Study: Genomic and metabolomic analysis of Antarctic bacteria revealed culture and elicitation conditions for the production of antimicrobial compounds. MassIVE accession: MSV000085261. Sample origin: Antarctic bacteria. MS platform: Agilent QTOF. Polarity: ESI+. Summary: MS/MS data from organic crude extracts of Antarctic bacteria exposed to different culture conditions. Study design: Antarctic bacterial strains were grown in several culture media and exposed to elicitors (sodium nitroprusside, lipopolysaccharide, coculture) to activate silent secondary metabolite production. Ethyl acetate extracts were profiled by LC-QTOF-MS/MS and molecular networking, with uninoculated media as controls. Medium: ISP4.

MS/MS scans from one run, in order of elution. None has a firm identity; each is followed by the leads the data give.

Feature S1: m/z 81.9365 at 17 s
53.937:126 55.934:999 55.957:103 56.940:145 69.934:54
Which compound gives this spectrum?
Reads as inorganic or metal-containing ion.

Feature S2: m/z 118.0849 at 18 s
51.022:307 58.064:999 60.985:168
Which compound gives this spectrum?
Losses from the precursor: C2H4O2 to 58.064. Tentative composition C5H12NO2+.

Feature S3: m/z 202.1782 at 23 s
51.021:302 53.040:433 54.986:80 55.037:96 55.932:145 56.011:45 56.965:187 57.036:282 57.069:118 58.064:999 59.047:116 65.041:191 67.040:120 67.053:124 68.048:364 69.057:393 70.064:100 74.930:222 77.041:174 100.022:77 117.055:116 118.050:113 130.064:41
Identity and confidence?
Likely formula C11H23NO2 ([M+H]+, ion C11H24NO2+). A better scan would help confirm this.

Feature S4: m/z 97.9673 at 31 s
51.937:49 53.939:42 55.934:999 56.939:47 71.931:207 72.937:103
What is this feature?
Reads as inorganic or metal-containing ion.

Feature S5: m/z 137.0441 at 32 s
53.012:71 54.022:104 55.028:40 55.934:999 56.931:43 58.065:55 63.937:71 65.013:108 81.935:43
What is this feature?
Tentative composition C5H5N4O+. Some main peaks are unassigned, so the spectrum may be mixed.

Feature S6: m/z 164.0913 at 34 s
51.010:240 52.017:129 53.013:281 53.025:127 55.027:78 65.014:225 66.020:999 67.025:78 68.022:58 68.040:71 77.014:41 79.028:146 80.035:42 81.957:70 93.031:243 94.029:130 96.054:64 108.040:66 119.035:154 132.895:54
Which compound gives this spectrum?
Losses from the precursor: C2H7N to 119.035. Likely 6-dimethylaminopurine, CN(C)c1ncnc2nc[nH]c12 (C7H9N5, [M+H]+).
Ranked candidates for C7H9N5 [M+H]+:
  6-dimethylaminopurine, CN(C)c1ncnc2nc[nH]c12 0.84
  other 0.16

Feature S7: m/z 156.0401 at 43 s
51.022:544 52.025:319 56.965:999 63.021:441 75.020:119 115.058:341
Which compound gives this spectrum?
The ion is C8H7NNaO+. This ion alone may not settle the call. Some main peaks are unassigned, so the spectrum may be mixed.

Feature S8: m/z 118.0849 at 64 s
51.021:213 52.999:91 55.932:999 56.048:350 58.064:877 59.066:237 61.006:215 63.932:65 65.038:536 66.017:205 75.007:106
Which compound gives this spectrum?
Losses from the precursor: C2H4O2 to 58.064. The ion is C5H12NO2+.

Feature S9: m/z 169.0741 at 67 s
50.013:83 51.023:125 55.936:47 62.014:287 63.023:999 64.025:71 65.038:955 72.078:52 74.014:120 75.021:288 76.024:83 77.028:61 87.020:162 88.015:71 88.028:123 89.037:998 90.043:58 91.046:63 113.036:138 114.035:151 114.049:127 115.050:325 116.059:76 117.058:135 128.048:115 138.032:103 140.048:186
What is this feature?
Losses from the precursor: CH5N to 138.032. [M+H]+ of C11H8N2; best candidate, uncertain: Norharman, c1ccc2c(c1)[nH]c1cnccc12.
Ranked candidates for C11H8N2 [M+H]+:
  Norharman, c1ccc2c(c1)[nH]c1cnccc12 0.52
  C1=Cc2c[nH]c3cccc(c23)C=N1 0.04
  other 0.44

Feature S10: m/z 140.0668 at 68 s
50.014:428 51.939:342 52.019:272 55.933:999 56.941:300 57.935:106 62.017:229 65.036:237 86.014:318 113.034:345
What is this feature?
Losses from the precursor: C2H5NO2 to 65.036. The ion is C5H11NNaO2+. This ion alone may not settle the call. Some main peaks are unassigned, so the spectrum may be mixed.

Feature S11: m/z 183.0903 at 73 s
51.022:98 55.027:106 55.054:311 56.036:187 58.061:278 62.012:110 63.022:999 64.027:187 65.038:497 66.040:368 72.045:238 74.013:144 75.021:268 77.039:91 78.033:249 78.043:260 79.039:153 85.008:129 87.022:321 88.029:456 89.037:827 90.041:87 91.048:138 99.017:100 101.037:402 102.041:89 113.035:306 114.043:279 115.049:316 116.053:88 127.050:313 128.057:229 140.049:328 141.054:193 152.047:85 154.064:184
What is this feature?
The ion is C12H11N2+. A better scan would help confirm this. Some main peaks are unassigned, so the spectrum may be mixed.

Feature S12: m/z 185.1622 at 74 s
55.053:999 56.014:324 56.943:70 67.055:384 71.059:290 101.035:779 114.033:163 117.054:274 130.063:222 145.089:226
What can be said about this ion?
Tentative composition C10H21N2O+. A better scan would help confirm this.

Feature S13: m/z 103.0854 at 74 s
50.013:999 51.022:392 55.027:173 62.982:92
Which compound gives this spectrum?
Tentative composition C4H11N2O+. A better scan would help confirm this. Some main peaks are unassigned, so the spectrum may be mixed.

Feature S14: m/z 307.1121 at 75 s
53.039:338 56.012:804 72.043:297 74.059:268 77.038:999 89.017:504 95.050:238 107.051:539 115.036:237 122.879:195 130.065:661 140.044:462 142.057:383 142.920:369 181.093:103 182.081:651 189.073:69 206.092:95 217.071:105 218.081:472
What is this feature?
By mass alone: 130.065 C9H8N+, 77.038 C6H5+, 72.043 C3H6NO+, 56.012 C2H2NO+, 53.039 C4H5+. Often a marker: 130.065 (indole methylene); isomers are possible.

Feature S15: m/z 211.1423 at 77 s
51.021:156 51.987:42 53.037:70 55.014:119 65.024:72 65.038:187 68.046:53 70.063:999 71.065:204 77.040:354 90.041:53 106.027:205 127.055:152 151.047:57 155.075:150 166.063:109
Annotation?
The ion is C11H19N2O2+. A better scan would help confirm this. Some main peaks are unassigned, so the spectrum may be mixed.

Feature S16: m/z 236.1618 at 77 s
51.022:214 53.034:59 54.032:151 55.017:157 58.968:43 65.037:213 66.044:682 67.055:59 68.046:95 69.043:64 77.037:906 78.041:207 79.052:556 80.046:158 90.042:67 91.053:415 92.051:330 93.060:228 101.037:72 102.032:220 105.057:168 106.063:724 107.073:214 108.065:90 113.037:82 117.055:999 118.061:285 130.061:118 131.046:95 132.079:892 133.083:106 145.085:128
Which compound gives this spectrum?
Likely formula C14H21NO2 ([M+H]+, ion C14H22NO2+).
